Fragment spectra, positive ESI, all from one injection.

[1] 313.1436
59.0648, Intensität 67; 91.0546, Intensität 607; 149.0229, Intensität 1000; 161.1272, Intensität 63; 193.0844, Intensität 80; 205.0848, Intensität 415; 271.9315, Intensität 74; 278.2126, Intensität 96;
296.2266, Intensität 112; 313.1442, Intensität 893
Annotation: Low-mass fragments fit 91.0546 C7H7+. Candidate ion formulas, none certain: C19H21O4+ (45% of fragment height). Retention time: 50 s.

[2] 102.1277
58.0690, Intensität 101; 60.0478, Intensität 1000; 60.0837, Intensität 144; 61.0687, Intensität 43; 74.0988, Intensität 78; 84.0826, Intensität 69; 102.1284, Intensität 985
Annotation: Best ion formula, uncertain: C6H16N+. Retention time: 50 s.

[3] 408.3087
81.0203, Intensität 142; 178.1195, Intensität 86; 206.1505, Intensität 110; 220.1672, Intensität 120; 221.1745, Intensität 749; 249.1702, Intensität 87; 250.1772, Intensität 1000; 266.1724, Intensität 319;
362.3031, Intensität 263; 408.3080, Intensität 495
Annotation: The ion is C24H42NO4+. Class: Benzene and substituted derivatives. A better scan would help confirm this. Retention time: 193 s.
Assigned peaks: 408.3080 C24H42NO4+ (precursor); 362.3031 C23H40NO2+ (loss of CH2O2); 221.1745 C11H25O4+

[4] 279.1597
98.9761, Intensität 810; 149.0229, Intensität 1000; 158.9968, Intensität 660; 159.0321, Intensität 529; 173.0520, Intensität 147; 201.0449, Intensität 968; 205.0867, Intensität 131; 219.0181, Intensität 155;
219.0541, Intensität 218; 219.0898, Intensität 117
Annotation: Reads as calcium adduct ion (CaC10H27N2O4+). Retention time: 192 s.

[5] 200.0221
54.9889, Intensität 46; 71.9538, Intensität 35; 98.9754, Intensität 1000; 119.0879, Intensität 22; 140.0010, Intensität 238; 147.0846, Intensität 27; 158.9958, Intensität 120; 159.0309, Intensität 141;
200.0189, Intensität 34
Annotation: Reads as calcium adduct ion (CaC6H10NO4+). Retention time: 160 s.

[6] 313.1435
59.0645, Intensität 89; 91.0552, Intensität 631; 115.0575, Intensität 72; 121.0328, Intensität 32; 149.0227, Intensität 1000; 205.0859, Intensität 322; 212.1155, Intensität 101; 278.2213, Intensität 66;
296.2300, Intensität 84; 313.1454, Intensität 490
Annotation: Likely Benzyl butyl phthalate, CCCCOC(=O)c1ccccc1C(=O)OCc1ccccc1 or a close isomer (C19H20O4, [M+H]+). A better scan would help confirm this. Retention time: 148 s.
Ranked candidates for C19H20O4 [M+H]+: 0.83 Benzyl butyl phthalate, CCCCOC(=O)c1ccccc1C(=O)OCc1ccccc1; 0.17 something else
Assigned peaks: 313.1454 C19H21O4+ (precursor); 205.0859 C12H13O3+; 149.0227 C8H5O3+; 91.0552 C7H7+

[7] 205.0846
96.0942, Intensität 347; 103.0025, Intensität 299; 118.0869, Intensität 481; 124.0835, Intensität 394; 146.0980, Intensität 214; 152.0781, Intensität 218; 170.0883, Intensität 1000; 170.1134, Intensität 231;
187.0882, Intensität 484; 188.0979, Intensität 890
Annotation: Best ion formula, uncertain: C12H13O3+. A better scan would help confirm this. Retention time: 55 s.

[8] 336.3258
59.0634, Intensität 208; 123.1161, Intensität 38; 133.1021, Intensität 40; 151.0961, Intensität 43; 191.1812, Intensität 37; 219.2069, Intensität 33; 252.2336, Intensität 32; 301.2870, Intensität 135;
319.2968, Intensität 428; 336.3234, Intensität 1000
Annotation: The ion is C22H42NO+. A better scan would help confirm this. Retention time: 101 s.

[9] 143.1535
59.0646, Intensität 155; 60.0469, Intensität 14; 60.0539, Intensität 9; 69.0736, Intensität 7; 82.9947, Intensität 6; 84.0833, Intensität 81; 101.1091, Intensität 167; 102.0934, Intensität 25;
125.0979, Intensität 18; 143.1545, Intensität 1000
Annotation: Best ion formula, uncertain: C8H19N2+. This spectrum alone may not be enough to confirm it. Retention time: 73 s.

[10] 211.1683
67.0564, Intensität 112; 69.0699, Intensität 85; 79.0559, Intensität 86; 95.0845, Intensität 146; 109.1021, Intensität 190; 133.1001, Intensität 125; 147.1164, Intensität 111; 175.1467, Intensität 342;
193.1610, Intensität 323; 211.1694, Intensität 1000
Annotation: The ion is C13H23O2+. Retention time: 195 s.

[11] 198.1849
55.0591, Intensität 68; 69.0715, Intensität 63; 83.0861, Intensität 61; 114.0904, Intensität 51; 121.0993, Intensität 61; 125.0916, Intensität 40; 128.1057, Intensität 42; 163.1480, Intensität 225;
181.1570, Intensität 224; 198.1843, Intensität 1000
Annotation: Precursor loses H2O + NH3 to 163.1480. Low-mass fragments fit 83.0861 C6H11+. Retention time: 195 s.

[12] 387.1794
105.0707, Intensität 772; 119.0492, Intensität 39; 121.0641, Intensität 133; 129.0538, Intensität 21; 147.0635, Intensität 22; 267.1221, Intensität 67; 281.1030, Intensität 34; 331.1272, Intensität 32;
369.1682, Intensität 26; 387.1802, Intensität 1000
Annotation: Likely formula C22H26O6 ([M+H]+, ion C22H27O6+). Retention time: 37 s.
Ranked candidates for C22H26O6 [M+H]+: 0.51 Cc1ccc(C2OC3COC(c4ccc(C)cc4)OC3C(C(O)CO)O2)cc1; 0.05 Cc1ccc(C2OCC(C3OC(c4ccc(C)cc4)OC3C(O)CO)O2)cc1; 0.04 Cc1ccc(C2OCC(C(O)C(O)C3COC(c4ccc(C)cc4)O3)O2)cc1; 0.40 something else
Assigned peaks: 387.1802 C22H27O6+ (precursor); 281.1030 C14H17O6+; 267.1221 C14H19O5+; 121.0641 C8H9O+; 119.0492 C8H7O+; 105.0707 C8H9+

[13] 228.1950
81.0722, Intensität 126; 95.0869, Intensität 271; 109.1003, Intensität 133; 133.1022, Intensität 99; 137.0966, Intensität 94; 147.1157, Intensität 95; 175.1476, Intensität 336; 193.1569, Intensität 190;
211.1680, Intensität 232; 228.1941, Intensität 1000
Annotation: The ion is C13H26NO2+. Retention time: 142 s.

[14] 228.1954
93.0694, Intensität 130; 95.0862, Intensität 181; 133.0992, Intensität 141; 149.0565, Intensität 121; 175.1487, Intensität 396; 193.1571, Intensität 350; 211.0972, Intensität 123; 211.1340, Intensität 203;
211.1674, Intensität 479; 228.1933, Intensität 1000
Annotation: Low-mass fragments fit 95.0862 C7H11+. Retention time: 157 s.

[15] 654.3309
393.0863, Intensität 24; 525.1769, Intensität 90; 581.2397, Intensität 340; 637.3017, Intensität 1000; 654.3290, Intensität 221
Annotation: [M+NH4]+ of C33H50O8P2; best candidate, uncertain: CC(C)(C)c1ccc(OP2(=O)OCC3(CO2)COP(=O)(Oc2ccc(C(C)(C)C)cc2C(C)(C)C)OC3)c(C(C)(C)C)c1. Retention time: 149 s.
Ranked candidates for C33H50O8P2 [M+NH4]+: 0.63 CC(C)(C)c1ccc(OP2(=O)OCC3(CO2)COP(=O)(Oc2ccc(C(C)(C)C)cc2C(C)(C)C)OC3)c(C(C)(C)C)c1; 0.37 something else
Assigned peaks: 654.3290 C33H54NO8P2+ (precursor); 637.3017 C33H51O8P2+ (loss of NH3); 581.2397 C29H43O8P2+ (loss of C4H11N); 525.1769 C25H35O8P2+

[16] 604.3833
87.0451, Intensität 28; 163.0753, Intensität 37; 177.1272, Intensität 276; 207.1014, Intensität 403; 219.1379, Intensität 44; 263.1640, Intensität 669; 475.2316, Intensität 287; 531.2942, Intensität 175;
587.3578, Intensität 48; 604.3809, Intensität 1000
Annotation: Likely Cc1cc(CCC(=O)OCCOCCOCCOC(=O)CCc2cc(C)c(O)c(C(C)(C)C)c2)cc(C(C)(C)C)c1O (C34H50O8, [M+NH4]+). Class: Benzene and substituted derivatives. Retention time: 74 s.
Ranked candidates for C34H50O8 [M+NH4]+: 0.81 Cc1cc(CCC(=O)OCCOCCOCCOC(=O)CCc2cc(C)c(O)c(C(C)(C)C)c2)cc(C(C)(C)C)c1O; 0.05 Cc1cc(O)c(C(C)(C)C)cc1CCC(=O)OCCOCCOCCOC(=O)CCc1cc(C(C)(C)C)c(O)cc1C; 0.14 something else
Assigned peaks: 604.3809 C34H54NO8+ (precursor); 587.3578 C34H51O8+ (loss of NH3); 531.2942 C30H43O8+ (loss of C4H11N); 475.2316 C26H35O8+; 263.1640 C16H23O3+ from *CCOC(=O)CCc1cc(C)c(O)c(C(C)(C)C)c1; 219.1379 C14H19O2+ from *C(=O)CCc1cc(C)c(O)c(C(C)(C)C)c1; 207.1014 C12H15O3+; 177.1272 C12H17O+ from *Cc1cc(C)c(O)c(C(C)(C)C)c1; 163.0753 C10H11O2+

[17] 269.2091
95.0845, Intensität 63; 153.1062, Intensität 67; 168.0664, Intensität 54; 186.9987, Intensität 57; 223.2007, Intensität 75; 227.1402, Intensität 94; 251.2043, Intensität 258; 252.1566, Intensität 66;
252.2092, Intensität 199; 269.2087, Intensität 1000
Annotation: Best ion formula, uncertain: C16H29O3+. Retention time: 73 s.

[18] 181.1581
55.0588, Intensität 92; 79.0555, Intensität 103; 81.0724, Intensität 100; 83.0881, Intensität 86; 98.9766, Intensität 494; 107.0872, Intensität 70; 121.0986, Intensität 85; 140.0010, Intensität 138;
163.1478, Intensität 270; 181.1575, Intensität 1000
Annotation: The ion is C12H21O+. This ion alone may not settle the call. Retention time: 195 s.

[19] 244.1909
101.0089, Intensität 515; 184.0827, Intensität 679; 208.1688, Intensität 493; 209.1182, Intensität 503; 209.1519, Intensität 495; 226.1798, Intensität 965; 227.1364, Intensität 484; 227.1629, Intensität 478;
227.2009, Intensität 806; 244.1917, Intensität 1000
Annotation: Best ion formula, uncertain: C13H26NO3+. Much of the strong signal is not assigned to this ion. Retention time: 132 s.

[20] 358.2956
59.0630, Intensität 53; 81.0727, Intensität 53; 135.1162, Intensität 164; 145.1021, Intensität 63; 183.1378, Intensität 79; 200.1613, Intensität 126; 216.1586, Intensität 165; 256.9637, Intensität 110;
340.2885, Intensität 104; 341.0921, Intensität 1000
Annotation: Low-mass fragments fit 135.1162 C10H15+. Retention time: 133 s.

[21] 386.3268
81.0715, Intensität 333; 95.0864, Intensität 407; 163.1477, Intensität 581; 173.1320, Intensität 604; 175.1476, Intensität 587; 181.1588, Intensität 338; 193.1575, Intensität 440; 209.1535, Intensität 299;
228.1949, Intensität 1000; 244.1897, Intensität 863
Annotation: Best ion formula, uncertain: C22H44NO4+. A better scan would help confirm this. Retention time: 196 s.
Assigned peaks: 244.1897 C13H26NO3+; 228.1949 C13H26NO2+; 209.1535 C13H21O2+; 193.1575 C13H21O+; 181.1588 C12H21O+; 175.1476 C13H19+; 173.1320 C13H17+; 163.1477 C12H19+; 95.0864 C7H11+

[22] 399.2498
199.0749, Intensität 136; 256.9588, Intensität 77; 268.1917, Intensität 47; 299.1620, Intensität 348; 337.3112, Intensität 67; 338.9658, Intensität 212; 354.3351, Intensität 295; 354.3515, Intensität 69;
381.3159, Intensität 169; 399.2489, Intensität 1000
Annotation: [M+H]+ of C18H39O7P; a weak lead is Tri(butoxyethyl)phosphate, CCCCOCCOP(=O)(OCCOCCCC)OCCOCCCC or something close to it. Retention time: 140 s.

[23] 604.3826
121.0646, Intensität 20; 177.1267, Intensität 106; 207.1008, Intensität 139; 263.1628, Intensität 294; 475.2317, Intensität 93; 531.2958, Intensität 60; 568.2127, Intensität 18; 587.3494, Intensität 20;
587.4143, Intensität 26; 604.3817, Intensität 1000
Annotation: Likely Cc1cc(CCC(=O)OCCOCCOCCOC(=O)CCc2cc(C)c(O)c(C(C)(C)C)c2)cc(C(C)(C)C)c1O (C34H50O8, [M+NH4]+). Class: Benzene and substituted derivatives. Retention time: 85 s.
Ranked candidates for C34H50O8 [M+NH4]+: 0.80 Cc1cc(CCC(=O)OCCOCCOCCOC(=O)CCc2cc(C)c(O)c(C(C)(C)C)c2)cc(C(C)(C)C)c1O; 0.05 Cc1cc(O)c(C(C)(C)C)cc1CCC(=O)OCCOCCOCCOC(=O)CCc1cc(C(C)(C)C)c(O)cc1C; 0.15 something else
Assigned peaks: 604.3817 C34H54NO8+ (precursor); 531.2958 C30H43O8+ (loss of C4H11N); 475.2317 C26H35O8+; 263.1628 C16H23O3+ from *CCOC(=O)CCc1cc(C)c(O)c(C(C)(C)C)c1; 207.1008 C12H15O3+; 177.1267 C12H17O+ from *Cc1cc(C)c(O)c(C(C)(C)C)c1; 121.0646 C8H9O+

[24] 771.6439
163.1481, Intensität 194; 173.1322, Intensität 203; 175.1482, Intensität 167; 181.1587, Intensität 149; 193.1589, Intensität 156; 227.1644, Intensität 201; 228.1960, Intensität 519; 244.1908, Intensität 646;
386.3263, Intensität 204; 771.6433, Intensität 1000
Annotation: Low-mass fragments fit 173.1322 C13H17+, 163.1481 C12H19+. Retention time: 191 s.

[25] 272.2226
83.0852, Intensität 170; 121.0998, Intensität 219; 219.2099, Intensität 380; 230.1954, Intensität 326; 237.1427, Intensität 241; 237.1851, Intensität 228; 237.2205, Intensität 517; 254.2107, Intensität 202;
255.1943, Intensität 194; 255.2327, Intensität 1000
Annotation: Best ion formula, uncertain: C15H30NO3+. This ion alone may not settle the call. Much of the strong signal is not assigned to this ion. Retention time: 176 s.

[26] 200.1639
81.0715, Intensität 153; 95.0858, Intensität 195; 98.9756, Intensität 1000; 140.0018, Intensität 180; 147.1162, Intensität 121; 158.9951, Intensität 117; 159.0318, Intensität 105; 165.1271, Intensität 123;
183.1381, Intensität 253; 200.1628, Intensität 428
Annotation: Best ion formula, uncertain: C11H22NO2+. This spectrum alone may not be enough to confirm it. Much of the strong signal is not assigned to this ion. Retention time: 145 s.

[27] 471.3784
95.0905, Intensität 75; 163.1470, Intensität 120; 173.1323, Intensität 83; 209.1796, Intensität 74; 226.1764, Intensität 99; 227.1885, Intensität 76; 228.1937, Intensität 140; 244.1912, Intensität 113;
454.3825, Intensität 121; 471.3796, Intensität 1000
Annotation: Low-mass fragments fit 173.1323 C13H17+. Retention time: 84 s.

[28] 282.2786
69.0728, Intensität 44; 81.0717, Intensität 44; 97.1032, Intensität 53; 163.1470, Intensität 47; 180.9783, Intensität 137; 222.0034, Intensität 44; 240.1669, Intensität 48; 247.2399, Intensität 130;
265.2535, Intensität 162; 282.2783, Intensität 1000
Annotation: Likely formula C18H35NO ([M+H]+, ion C18H36NO+). Retention time: 171 s.

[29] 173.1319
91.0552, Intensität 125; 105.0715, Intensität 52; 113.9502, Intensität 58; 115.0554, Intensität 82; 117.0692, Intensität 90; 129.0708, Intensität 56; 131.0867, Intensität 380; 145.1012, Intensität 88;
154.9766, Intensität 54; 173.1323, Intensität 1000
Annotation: The ion is C13H17+. This ion alone may not settle the call. Retention time: 194 s.

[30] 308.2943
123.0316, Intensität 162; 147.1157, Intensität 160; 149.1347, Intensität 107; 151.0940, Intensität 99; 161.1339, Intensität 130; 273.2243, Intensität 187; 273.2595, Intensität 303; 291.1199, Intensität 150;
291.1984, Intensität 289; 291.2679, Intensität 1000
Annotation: Best ion formula, uncertain: C20H38NO+. Retention time: 86 s.

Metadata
Organism or sample type: Homo sapiens
Strain: GSC 8-11
Material: cultured cells
Genotype: ACADM knockdown (shACADM4)
Title: Metabolomics Workbench ST000819 - GNPS - Looking for changes in lipid levels with knock out of ACADM (shACADM) (part II)
Repository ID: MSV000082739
